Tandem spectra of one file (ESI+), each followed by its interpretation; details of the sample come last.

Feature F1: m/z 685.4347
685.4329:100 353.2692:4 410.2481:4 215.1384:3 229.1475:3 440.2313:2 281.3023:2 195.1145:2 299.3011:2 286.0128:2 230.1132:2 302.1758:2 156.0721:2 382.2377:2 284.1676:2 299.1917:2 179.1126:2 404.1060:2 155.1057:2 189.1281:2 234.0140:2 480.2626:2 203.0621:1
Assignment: Composition C42H63NaO4P+; not identified further. Another ion of the same compound would help confirm this. RT = 9.9 min

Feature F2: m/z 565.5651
282.2795:100[C18H36NO+] 310.3094:91[C20H40NO+] 283.2838:24 327.3365:18[C20H43N2O+] 281.2951:18[C18H37N2+] 311.3144:17 299.3050:14[C18H39N2O+] 309.3249:12[C20H41N2+] 328.3409:6 565.5704:5[C36H73N2O2+ precursor] 312.3195:3 300.3091:3 284.2807:3
Assignment: Likely N-[2-(hexadecanoylamino)ethyl]octadecanamide, CCCCCCCCCCCCCCCCCC(=O)NCCNC(=O)CCCCCCCCCCCCCCC or a close isomer (C36H72N2O2, [M+H]+). (p = 0.73). RT = 9.3 min.
Chance of each structure for C36H72N2O2 [M+H]+: 0.73 N-[2-(hexadecanoylamino)ethyl]octadecanamide, CCCCCCCCCCCCCCCCCC(=O)NCCNC(=O)CCCCCCCCCCCCCCC | 0.27 not listed

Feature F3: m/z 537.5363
282.2785:100[C18H36NO+] 283.2779:25 281.2952:18[C18H37N2+] 299.3056:15[C18H39N2O+] 284.2968:7 311.2941:7[C20H39O2+] 256.2656:4 149.0304:3 298.1615:2 461.2724:2 289.0662:2 389.2297:2 363.1615:2
Assignment: Tentatively N-[2-(hexadecanoylamino)ethyl]hexadecanamide, CCCCCCCCCCCCCCCC(=O)NCCNC(=O)CCCCCCCCCCCCCCC or a related isomer (C34H68N2O2, [M+H]+). Class: Fatty Acyls. (p = 0.67). RT = 10.4 min.
Chance of each structure for C34H68N2O2 [M+H]+: 0.67 N-[2-(hexadecanoylamino)ethyl]hexadecanamide, CCCCCCCCCCCCCCCC(=O)NCCNC(=O)CCCCCCCCCCCCCCC | 0.33 not listed

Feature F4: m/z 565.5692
310.3108:100[C20H40NO+] 282.2800:99[C18H36NO+] 311.3167:20 283.2849:19 309.3288:15 327.3378:14[C20H43N2O+] 299.3097:13 281.3011:12 284.1216:7 168.1158:7 245.1311:6 282.2290:6 291.2031:6 180.1171:5 223.0778:5 205.0995:5 343.1931:5 132.1034:5 312.3206:5 328.3411:5 487.3780:5 203.0790:5 423.8490:5 257.0010:4
Assignment: Likely N-[2-(hexadecanoylamino)ethyl]octadecanamide, CCCCCCCCCCCCCCCCCC(=O)NCCNC(=O)CCCCCCCCCCCCCCC or a close isomer (C36H72N2O2, [M+H]+). (p = 0.71). RT = 8.8 min.
Chance of each structure for C36H72N2O2 [M+H]+: 0.71 N-[2-(hexadecanoylamino)ethyl]octadecanamide, CCCCCCCCCCCCCCCCCC(=O)NCCNC(=O)CCCCCCCCCCCCCCC | 0.29 not listed

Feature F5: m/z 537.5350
282.2788:100[C18H36NO+] 283.2828:18 299.3051:16[C18H39N2O+] 281.2946:13[C18H37N2+] 256.2658:2 300.3079:2
Assignment: Tentatively N-[2-(hexadecanoylamino)ethyl]hexadecanamide, CCCCCCCCCCCCCCCC(=O)NCCNC(=O)CCCCCCCCCCCCCCC or a related isomer (C34H68N2O2, [M+H]+). (p = 0.68). RT = 10.6 min.
Chance of each structure for C34H68N2O2 [M+H]+: 0.68 N-[2-(hexadecanoylamino)ethyl]hexadecanamide, CCCCCCCCCCCCCCCC(=O)NCCNC(=O)CCCCCCCCCCCCCCC | 0.32 not listed

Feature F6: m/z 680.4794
551.3286:100[C34H48O4P+] 495.2634:97[C30H40O4P+] 607.3876:59[C38H56O4P+] 552.3309:29 608.3917:24 663.4590:21 496.2637:18 664.4555:13[C42H65O4P+•] 677.4891:10 439.2088:8 440.2028:8 441.2442:5 607.3263:4 299.3007:4 497.2762:4 409.2383:4 609.3972:4 678.4865:4 384.1464:3 384.2354:3 182.0809:3 209.1655:3 234.1293:3 157.1360:3 117.0884:3
Assignment: [M+NH4]+ of C42H63O4P, probably Tris(2,4-di-tert-butylphenyl)phosphate, CC(C)(C)c1ccc(OP(=O)(Oc2ccc(C(C)(C)C)cc2C(C)(C)C)Oc2ccc(C(C)(C)C)cc2C(C)(C)C)c(C(C)(C)C)c1. Class: Organic phosphoric acids and derivatives. (p = 0.79). RT = 10.0 min.
Chance of each structure for C42H63O4P [M+NH4]+: 0.79 Tris(2,4-di-tert-butylphenyl)phosphate, CC(C)(C)c1ccc(OP(=O)(Oc2ccc(C(C)(C)C)cc2C(C)(C)C)Oc2ccc(C(C)(C)C)cc2C(C)(C)C)c(C(C)(C)C)c1 | 0.21 not listed

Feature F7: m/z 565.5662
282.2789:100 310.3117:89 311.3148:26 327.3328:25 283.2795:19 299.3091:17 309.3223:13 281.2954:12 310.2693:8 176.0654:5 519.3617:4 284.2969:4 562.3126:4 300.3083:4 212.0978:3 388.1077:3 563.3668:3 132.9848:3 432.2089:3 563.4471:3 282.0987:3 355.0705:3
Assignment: Composition C36H73N2O2+; not identified further. A better scan would help confirm this. RT = 10.3 min

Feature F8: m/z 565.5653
282.2790:100[C18H36NO+] 310.3100:88[C20H40NO+] 283.2820:20 281.2948:20[C18H37N2+] 327.3349:17[C20H43N2O+] 311.3143:17 299.3049:14[C18H39N2O+] 309.3239:13[C20H41N2+] 328.3412:7 300.3103:6 565.5609:3[C36H73N2O2+ precursor]
Assignment: Likely N-[2-(hexadecanoylamino)ethyl]octadecanamide, CCCCCCCCCCCCCCCCCC(=O)NCCNC(=O)CCCCCCCCCCCCCCC or a close isomer (C36H72N2O2, [M+H]+). Class: Fatty Acyls. (p = 0.73). RT = 9.8 min.
Chance of each structure for C36H72N2O2 [M+H]+: 0.73 N-[2-(hexadecanoylamino)ethyl]octadecanamide, CCCCCCCCCCCCCCCCCC(=O)NCCNC(=O)CCCCCCCCCCCCCCC | 0.27 not listed

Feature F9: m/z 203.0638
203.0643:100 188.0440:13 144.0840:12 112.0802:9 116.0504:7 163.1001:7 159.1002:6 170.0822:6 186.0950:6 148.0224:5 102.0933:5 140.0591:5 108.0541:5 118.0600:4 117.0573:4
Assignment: Composition C11H11N2S+; not identified further. A better scan would help confirm this. RT = 10.0 min

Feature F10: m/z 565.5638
310.3100:100[C20H40NO+] 282.2782:98[C18H36NO+] 283.2840:30 311.3169:29 299.3063:24[C18H39N2O+] 281.2944:22[C18H37N2+] 309.3289:21 327.3368:15[C20H43N2O+] 328.3343:12 300.3072:10 166.0888:6 229.1189:5 203.0850:5 213.1265:4 249.1461:4 95.0513:4 252.0661:4 563.3213:4 293.0978:4 384.1576:4 456.2460:4 185.0748:3 166.9698:3 342.1772:3 423.1903:3 244.1207:3 326.1724:3 365.2079:3
Assignment: Likely N-[2-(hexadecanoylamino)ethyl]octadecanamide, CCCCCCCCCCCCCCCCCC(=O)NCCNC(=O)CCCCCCCCCCCCCCC or a close isomer (C36H72N2O2, [M+H]+). (p = 0.72). RT = 9.0 min.
Chance of each structure for C36H72N2O2 [M+H]+: 0.72 N-[2-(hexadecanoylamino)ethyl]octadecanamide, CCCCCCCCCCCCCCCCCC(=O)NCCNC(=O)CCCCCCCCCCCCCCC | 0.28 not listed

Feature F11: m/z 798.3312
798.3297:100[C35H49N7NaO13+ precursor] 459.1854:16 574.2161:11 556.1943:8 575.2260:7 229.1521:6[C9H22N2NaO3+] 362.1346:5 712.2975:4[C32H45N6NaO11+•] 230.1186:4 780.3106:4[C35H47N7NaO12+] 529.1981:4 528.2064:3 711.3019:3 340.1576:3 349.2067:3 229.0965:3[C13H13N2O2+] 290.1438:3 336.1539:3 460.2069:3 231.1008:3[C14H15O3+] 411.2024:3 415.2188:3 197.1329:3[C15H17+] 295.1384:3 570.2073:2 301.1780:2 238.1548:2 483.1791:2
Assignment: C35H49N7NaO13+; most likely C35H49N7O13 as [M+Na]+. No structure assigned. Another ion of the same compound would help confirm this. (p = 0.77). RT = 7.8 min

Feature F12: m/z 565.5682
282.2772:100[C18H36NO+] 310.3093:87[C20H40NO+] 311.3176:19 299.3028:17[C18H39N2O+] 327.3370:16[C20H43N2O+] 309.3277:16 283.2822:14 281.2951:13[C18H37N2+] 312.3170:4 565.5654:4[C36H73N2O2+ precursor] 230.1111:3 245.1268:3 563.3767:3 401.2826:3 284.2772:2 295.1129:2 208.1321:2 280.1353:2 133.0679:2 189.0925:2 407.2180:2
Assignment: Likely N-[2-(hexadecanoylamino)ethyl]octadecanamide, CCCCCCCCCCCCCCCCCC(=O)NCCNC(=O)CCCCCCCCCCCCCCC or a close isomer (C36H72N2O2, [M+H]+). Class: Fatty Acyls. (p = 0.73). RT = 9.0 min.
Chance of each structure for C36H72N2O2 [M+H]+: 0.73 N-[2-(hexadecanoylamino)ethyl]octadecanamide, CCCCCCCCCCCCCCCCCC(=O)NCCNC(=O)CCCCCCCCCCCCCCC | 0.27 not listed

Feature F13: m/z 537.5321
282.2783:100[C18H36NO+] 283.2801:17 299.3066:17[C18H39N2O+] 281.2946:12[C18H37N2+] 300.3041:3
Assignment: Tentatively N-[2-(hexadecanoylamino)ethyl]hexadecanamide, CCCCCCCCCCCCCCCC(=O)NCCNC(=O)CCCCCCCCCCCCCCC or a related isomer (C34H68N2O2, [M+H]+). Class: Fatty Acyls. (p = 0.68). RT = 10.6 min.
Chance of each structure for C34H68N2O2 [M+H]+: 0.68 N-[2-(hexadecanoylamino)ethyl]hexadecanamide, CCCCCCCCCCCCCCCC(=O)NCCNC(=O)CCCCCCCCCCCCCCC | 0.32 not listed

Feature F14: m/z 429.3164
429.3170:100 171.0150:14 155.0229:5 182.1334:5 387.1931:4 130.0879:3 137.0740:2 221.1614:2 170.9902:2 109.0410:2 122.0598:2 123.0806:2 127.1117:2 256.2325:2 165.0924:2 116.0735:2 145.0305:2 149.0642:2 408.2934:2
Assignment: Tentative composition C22H46NaO6+. Another ion of the same compound would help confirm this. RT = 9.2 min

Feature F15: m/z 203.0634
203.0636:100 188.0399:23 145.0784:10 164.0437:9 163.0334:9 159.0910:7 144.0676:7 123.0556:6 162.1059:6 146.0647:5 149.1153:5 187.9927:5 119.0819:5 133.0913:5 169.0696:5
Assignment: C11H11N2S+; most likely C11H10N2S as [M+H]+. No structure assigned. RT = 10.1 min

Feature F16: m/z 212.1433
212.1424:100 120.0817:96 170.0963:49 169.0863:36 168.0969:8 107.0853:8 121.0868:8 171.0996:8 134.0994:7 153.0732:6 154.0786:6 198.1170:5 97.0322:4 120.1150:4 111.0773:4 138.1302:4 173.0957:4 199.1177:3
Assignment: Composition C15H18N+; not identified further. A better scan would help confirm this. RT = 8.8 min

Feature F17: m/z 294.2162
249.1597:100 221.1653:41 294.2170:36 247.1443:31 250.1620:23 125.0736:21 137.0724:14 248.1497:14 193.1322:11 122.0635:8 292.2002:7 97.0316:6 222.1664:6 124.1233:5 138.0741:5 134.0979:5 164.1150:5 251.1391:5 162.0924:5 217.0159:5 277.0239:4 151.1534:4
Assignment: Ranked ion formulas (unconfirmed): C16H28N3O2+ (40% of fragment height). RT = 10.7 min

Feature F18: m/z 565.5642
282.2780:100[C18H36NO+] 310.3089:72[C20H40NO+] 299.3051:29[C18H39N2O+] 283.2820:22 311.3145:20 281.2959:13[C18H37N2+] 327.3381:11 229.1569:7 289.1501:5 309.3268:5[C20H41N2+] 218.1260:5 278.0895:5 562.3958:5 378.1397:5 197.0724:5 520.2251:5 116.0719:4 155.0860:4 236.0796:4 247.1372:4 468.1985:4 546.9682:4 136.0769:4 256.1159:4 227.0436:4 99.0633:4 389.2004:4 328.3451:4
Assignment: Tentatively N-[2-(hexadecanoylamino)ethyl]octadecanamide, CCCCCCCCCCCCCCCCCC(=O)NCCNC(=O)CCCCCCCCCCCCCCC or a related isomer (C36H72N2O2, [M+H]+). Class: Fatty Acyls. (p = 0.52). RT = 8.8 min.
Chance of each structure for C36H72N2O2 [M+H]+: 0.45 N-[2-(hexadecanoylamino)ethyl]octadecanamide, CCCCCCCCCCCCCCCCCC(=O)NCCNC(=O)CCCCCCCCCCCCCCC | 0.55 not listed

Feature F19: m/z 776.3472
203.1030:100 411.1883:73 225.1239:24[C11H17N2O3+] 159.0789:20 136.0764:18 383.1940:14[C22H27N2O4+] 412.1878:14 340.1483:14 204.1045:12 366.1660:12 197.1284:11[C10H17N2O2+] 546.2557:6 187.0695:6 574.2402:5 233.1313:5[C18H17+] 137.0801:4 575.2434:4 251.1368:4 322.1368:4 304.1315:3 341.1592:3 261.1295:3 365.1800:3 294.1482:3 141.0639:3 234.1116:3 323.1424:3 473.2342:3
Assignment: C35H50N7O13+; most likely C35H49N7O13 as [M+H]+. No structure assigned. Class: Polypeptides. A better scan would help confirm this. (p = 0.87). RT = 7.8 min

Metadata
Sample origin: Cutibacterium acnes
Instrument: maXis
Study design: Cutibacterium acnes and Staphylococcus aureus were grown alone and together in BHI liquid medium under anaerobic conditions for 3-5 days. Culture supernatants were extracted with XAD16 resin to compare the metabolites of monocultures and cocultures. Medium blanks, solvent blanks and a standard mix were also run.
Material: culture supernatant XAD16 extract
Strain: KPA171202
Treatment: monoculture
Method: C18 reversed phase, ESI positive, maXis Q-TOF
Medium: BHI liquid medium
Setting: anaerobic culture
Title: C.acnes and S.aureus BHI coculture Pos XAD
